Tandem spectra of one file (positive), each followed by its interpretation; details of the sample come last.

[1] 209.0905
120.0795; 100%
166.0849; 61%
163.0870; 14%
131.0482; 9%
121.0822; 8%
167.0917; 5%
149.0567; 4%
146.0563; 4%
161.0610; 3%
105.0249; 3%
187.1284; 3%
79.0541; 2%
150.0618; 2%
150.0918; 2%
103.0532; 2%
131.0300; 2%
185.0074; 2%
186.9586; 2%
Likely N-carbamoylphenylalanine, NC(=O)NC(Cc1ccccc1)C(=O)O (C10H12N2O3, [M+H]+). Class: Carboxylic acids and derivatives. RT = 153 s.
Candidates for C10H12N2O3 [M+H]+, with the chance of each: 0.75 N-carbamoylphenylalanine, NC(=O)NC(Cc1ccccc1)C(=O)O; 0.25 not listed
Assigned peaks: 120.0795 = C8H10N+ phenylalanine immonium; 131.0482 = C9H7O+; 166.0849 = C9H12NO2+

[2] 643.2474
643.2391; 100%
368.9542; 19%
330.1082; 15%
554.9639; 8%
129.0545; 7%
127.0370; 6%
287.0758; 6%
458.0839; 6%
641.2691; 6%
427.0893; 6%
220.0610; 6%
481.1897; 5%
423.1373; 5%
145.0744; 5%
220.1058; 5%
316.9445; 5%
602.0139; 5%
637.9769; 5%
Mass differences fit C6H10O5 to 481.1897. Low-mass fragments fit 145.0744 C9H9N2+. No confident formula. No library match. RT = 66 s

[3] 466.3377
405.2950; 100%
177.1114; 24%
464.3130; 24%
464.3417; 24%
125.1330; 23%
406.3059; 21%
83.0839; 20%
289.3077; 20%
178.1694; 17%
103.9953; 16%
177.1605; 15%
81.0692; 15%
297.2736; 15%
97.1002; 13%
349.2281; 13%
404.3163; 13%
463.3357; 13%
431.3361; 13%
Low-mass fragments fit 97.1002 C7H13+, 83.0839 C6H11+, 81.0692 C6H9+. No confident formula. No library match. RT = 468 s

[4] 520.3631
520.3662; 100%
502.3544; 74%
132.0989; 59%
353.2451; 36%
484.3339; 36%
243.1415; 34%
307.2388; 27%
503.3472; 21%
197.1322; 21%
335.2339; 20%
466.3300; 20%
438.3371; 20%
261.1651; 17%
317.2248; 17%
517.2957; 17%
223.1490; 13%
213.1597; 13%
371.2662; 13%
Mass differences fit 3 H2O to 466.3300. No confident formula. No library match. RT = 281 s

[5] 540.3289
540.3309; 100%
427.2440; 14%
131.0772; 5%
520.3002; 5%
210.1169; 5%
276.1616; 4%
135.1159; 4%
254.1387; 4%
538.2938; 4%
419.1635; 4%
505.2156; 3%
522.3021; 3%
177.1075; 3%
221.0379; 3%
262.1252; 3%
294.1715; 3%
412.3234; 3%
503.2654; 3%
Low-mass fragments fit 135.1159 C10H15+. No confident formula. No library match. RT = 271 s

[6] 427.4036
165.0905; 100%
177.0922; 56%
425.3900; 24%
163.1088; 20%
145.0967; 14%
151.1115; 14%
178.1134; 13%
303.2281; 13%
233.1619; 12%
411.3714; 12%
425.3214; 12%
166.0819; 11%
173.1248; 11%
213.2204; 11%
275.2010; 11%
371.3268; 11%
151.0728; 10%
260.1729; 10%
Low-mass fragments fit 151.1115 C10H15O+. No confident formula. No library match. RT = 579 s

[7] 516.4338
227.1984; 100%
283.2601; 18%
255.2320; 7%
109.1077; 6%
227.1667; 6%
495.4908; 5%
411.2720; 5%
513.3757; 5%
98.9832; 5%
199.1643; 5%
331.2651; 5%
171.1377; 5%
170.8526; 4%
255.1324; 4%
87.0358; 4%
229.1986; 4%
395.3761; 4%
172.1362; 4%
Tentative composition C30H59O6+. The selected precursor is its M+1 isotope peak. RT = 559 s

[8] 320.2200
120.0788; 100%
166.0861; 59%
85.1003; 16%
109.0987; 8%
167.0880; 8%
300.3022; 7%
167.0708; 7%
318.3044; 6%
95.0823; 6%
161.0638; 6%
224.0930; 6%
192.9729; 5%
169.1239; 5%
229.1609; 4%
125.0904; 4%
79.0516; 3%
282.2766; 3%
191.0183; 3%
Candidate ion formulas, none certain: C19H30NO3+ 0.53. Top candidate: [M+H]+ of C19H29NO3. Under C19H30NO3+: main product ions: 166.0861 C9H12NO2+, 120.0788 C8H10N+, 85.1003 C6H13+. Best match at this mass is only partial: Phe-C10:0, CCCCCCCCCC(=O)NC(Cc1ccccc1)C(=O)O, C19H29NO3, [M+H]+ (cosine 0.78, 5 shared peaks). RT = 344 s

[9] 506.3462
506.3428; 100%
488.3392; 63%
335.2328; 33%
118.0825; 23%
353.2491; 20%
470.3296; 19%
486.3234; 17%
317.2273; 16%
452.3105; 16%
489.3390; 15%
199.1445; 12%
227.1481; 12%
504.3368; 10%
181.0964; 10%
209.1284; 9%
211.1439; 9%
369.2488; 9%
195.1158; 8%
Composition C29H48NO6+; not identified further. RT = 269 s

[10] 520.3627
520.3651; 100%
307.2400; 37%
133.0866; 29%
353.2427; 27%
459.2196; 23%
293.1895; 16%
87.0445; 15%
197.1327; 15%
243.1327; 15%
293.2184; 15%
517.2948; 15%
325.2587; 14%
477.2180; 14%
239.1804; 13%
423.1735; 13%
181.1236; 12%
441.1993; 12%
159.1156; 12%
Low-mass fragments fit 159.1156 C12H15+, 87.0445 C4H7O2+. No confident formula. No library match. RT = 258 s

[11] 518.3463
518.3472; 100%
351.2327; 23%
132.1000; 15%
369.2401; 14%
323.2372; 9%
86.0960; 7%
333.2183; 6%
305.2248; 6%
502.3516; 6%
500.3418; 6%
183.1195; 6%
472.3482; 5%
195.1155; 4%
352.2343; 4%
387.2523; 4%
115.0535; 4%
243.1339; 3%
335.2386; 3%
Tentative composition C30H48NO6+. RT = 271 s

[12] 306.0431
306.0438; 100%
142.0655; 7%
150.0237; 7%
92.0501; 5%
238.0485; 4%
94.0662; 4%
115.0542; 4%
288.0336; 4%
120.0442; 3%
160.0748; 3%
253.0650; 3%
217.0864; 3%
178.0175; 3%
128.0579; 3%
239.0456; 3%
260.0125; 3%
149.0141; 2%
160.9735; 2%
Likely formula C16H13Cl2NO ([M+H]+, ion C16H14Cl2NO+). RT = 363 s

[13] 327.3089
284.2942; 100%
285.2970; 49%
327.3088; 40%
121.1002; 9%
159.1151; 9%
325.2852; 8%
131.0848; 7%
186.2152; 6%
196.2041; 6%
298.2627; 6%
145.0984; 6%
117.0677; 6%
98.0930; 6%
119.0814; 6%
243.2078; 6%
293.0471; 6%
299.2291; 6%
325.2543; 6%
Low-mass fragments fit 121.1002 C9H13+. No confident formula. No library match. RT = 508 s

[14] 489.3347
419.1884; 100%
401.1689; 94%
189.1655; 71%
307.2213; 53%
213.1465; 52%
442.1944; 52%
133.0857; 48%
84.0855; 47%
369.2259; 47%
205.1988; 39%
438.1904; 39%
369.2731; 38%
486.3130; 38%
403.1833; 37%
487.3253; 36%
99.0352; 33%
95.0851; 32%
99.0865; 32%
Low-mass fragments fit 95.0851 C7H11+. No confident formula. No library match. RT = 350 s

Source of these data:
Source: Homo sapiens
Acquired on: maXis impact HD
Study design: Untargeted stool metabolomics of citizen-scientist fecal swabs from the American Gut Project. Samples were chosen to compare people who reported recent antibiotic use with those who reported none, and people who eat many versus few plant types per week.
Material: stool (fecal swab)
Extract: 90% ethanol-water
Method: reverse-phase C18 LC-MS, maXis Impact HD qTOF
Project: American Gut Phase 1 - Metabolomics
